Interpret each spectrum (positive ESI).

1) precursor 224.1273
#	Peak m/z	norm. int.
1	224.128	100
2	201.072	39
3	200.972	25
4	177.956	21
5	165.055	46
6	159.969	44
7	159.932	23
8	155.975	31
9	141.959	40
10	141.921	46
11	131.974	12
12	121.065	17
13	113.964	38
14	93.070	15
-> Tentative composition C12H18NO3+. This spectrum alone may not be enough to confirm it. Some main peaks are unassigned, so the spectrum may be mixed. RT = 5.5 min

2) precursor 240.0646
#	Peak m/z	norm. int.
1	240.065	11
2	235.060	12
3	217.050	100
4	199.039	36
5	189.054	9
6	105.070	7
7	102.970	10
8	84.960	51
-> Reads as calcium adduct ion (CaC8H14N3O3+). RT = 5.5 min

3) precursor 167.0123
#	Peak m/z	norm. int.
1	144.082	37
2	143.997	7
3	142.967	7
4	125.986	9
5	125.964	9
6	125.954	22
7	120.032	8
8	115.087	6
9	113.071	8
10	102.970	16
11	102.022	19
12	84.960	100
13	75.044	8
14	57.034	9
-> Reads as calcium adduct ion (CaC5H7N2O2+). RT = 5.5 min

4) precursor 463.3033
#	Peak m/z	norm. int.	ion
1	289.216	78	C19H29O2+
2	287.201	3
3	285.183	14
4	271.205	100	C19H27O+
5	269.190	8	C19H25O+
6	267.175	7
7	253.195	50	C19H25+
8	225.163	3
9	171.117	7	C13H15+
10	159.117	7	C12H15+
11	147.117	7	C11H15+
12	145.101	4
13	99.044	8	C5H7O2+
14	95.086	4
-> Likely formula C27H42O6 ([M+H]+, ion C27H43O6+). RT = 5.5 min

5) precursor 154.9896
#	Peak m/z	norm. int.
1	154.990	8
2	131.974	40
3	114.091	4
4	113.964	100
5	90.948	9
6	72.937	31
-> Likely inorganic or metal-containing ion. RT = 5.5 min

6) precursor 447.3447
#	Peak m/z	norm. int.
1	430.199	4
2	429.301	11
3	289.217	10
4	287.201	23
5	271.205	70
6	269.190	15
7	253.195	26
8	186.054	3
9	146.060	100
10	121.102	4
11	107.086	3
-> Tentative composition C28H47O4+. A better scan would help confirm this. Some main peaks are unassigned, so the spectrum may be mixed. RT = 5.5 min

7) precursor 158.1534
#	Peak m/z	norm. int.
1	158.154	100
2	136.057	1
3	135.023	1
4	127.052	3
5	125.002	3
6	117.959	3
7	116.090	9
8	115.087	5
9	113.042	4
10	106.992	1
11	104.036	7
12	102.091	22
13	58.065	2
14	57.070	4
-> Tentative composition C9H20NO+. RT = 5.5 min

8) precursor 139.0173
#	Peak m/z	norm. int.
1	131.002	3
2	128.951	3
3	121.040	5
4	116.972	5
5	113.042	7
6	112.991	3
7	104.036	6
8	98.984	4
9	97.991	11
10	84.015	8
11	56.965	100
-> Reads as calcium adduct ion (CaC4H7N2O+). RT = 5.5 min

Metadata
Species: Equus quagga boehmi
Instrument: Q Exactive
Material: feces
Method: LC-MS/MS, Q Exactive, DDA
Extract: 50% methanol
Dataset: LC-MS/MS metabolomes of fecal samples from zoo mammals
Tags: Feces
Accession: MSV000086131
